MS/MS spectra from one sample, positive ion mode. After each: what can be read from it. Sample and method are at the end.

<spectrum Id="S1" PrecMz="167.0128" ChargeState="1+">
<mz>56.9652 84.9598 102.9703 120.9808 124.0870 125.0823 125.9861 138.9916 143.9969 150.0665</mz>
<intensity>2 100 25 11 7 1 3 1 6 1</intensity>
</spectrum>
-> Likely inorganic or metal-containing ion. (p = 0.80). Observed at 217 s.

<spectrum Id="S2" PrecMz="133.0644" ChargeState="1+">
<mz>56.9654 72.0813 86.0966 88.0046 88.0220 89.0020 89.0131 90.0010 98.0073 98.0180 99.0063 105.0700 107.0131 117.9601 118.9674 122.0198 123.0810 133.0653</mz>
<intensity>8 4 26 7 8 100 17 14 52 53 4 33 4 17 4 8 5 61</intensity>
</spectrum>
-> Mass differences fit CO to 105.0700. Small ions: 105.0700 C8H9+, 86.0966 C5H12N+. Observed at 221 s.

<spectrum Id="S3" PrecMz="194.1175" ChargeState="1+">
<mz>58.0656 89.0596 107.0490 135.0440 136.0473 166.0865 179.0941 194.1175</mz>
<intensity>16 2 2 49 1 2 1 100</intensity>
<ion>"C3H8N+" "" "C7H7O+ (C4H9NO lost)" "C8H7O2+ (C3H9N lost)" "" "" "" "C11H16NO2+ precursor"</ion>
</spectrum>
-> Likely formula C11H16NO2 ([M]+, ion C11H16NO2+). (p = 0.88). Observed at 224 s.
Candidates for C11H16NO2 [M]+, with the chance of each: (4-carboxyphenyl)methyl-trimethylazanium, C[N+](C)(C)Cc1ccc(C(=O)O)cc1 57% | (3-carboxyphenyl)methyl-trimethylazanium, C[N+](C)(C)Cc1cccc(C(=O)O)c1 6% | something else 37%

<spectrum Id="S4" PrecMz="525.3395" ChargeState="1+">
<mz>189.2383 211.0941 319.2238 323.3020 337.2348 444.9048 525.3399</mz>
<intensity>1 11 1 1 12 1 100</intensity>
<ion>"" "C9H16NaO4+" "C18H32NaO3+" "" "C18H34NaO4+" "" "C27H50NaO8+ precursor"</ion>
</spectrum>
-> Tentative composition C27H50NaO8+. (p = 0.68). Observed at 221 s.

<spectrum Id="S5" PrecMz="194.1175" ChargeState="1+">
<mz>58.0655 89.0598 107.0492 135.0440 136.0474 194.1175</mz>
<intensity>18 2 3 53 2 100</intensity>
<ion>"C3H8N+" "" "C7H7O+ (C4H9NO lost)" "C8H7O2+ (C3H9N lost)" "" "C11H16NO2+ precursor"</ion>
</spectrum>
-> Likely formula C11H16NO2 ([M]+, ion C11H16NO2+). (p = 0.88). Observed at 212 s.
Candidates for C11H16NO2 [M]+, with the chance of each: (4-carboxyphenyl)methyl-trimethylazanium, C[N+](C)(C)Cc1ccc(C(=O)O)cc1 57% | (3-carboxyphenyl)methyl-trimethylazanium, C[N+](C)(C)Cc1cccc(C(=O)O)c1 6% | something else 37%

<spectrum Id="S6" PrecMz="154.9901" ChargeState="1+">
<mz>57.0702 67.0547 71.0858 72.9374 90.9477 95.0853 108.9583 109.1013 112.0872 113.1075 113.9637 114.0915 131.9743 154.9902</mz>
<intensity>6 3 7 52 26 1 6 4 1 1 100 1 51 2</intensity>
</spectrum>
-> Likely inorganic or metal-containing ion. (p = 0.80). Observed at 214 s.

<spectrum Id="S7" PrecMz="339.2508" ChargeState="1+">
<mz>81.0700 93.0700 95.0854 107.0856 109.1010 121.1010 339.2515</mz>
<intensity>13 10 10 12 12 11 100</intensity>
<ion>"C6H9+" "C7H9+" "C7H11+" "C8H11+" "C8H13+" "C9H13+" "C18H36NaO4+ precursor"</ion>
</spectrum>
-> Tentatively 9,10-Dihydroxystearic acid, CCCCCCCCC(O)C(O)CCCCCCCC(=O)O or a related isomer (C18H36O4, [M+Na]+). (p = 0.64). Observed at 216 s.
Candidates for C18H36O4 [M+Na]+, with the chance of each: 9,10-Dihydroxystearic acid, CCCCCCCCC(O)C(O)CCCCCCCC(=O)O 22% | 9,18-dihydroxyoctadecanoic acid, O=C(O)CCCCCCCC(O)CCCCCCCCCO 5% | 10,11-dihydroxy stearic acid, CCCCCCCC(O)C(O)CCCCCCCCC(=O)O 3% | 10,18-dihydroxyoctadecanoic acid, O=C(O)CCCCCCCCC(O)CCCCCCCCO 3% | something else 67%

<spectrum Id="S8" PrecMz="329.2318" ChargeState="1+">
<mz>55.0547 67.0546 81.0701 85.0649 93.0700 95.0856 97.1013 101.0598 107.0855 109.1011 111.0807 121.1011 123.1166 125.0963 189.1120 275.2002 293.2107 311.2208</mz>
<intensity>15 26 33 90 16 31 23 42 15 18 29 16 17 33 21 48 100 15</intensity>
<ion>"C4H7+" "C5H7+" "C6H9+" "C5H9O+" "C7H9+" "C7H11+" "C7H13+" "C5H9O2+" "C8H11+" "C8H13+" "C7H11O+" "C9H13+" "C9H15+" "C8H13O+" "C9H17O4+" "C18H27O2+ (3 H2O lost)" "C18H29O3+ (2 H2O lost)" "C18H31O4+ (H2O lost)"</ion>
</spectrum>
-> A weak lead: FA 18:2;O3, C18H32O5, [M+H]+. (p = 0.52). Observed at 219 s.

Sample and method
Source given for the study: environmental samples
Instrument: Q Exactive
Preparation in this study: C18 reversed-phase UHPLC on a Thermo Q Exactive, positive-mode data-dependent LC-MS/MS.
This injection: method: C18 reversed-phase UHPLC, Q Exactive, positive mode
Study: EMP 500 Metabolomics
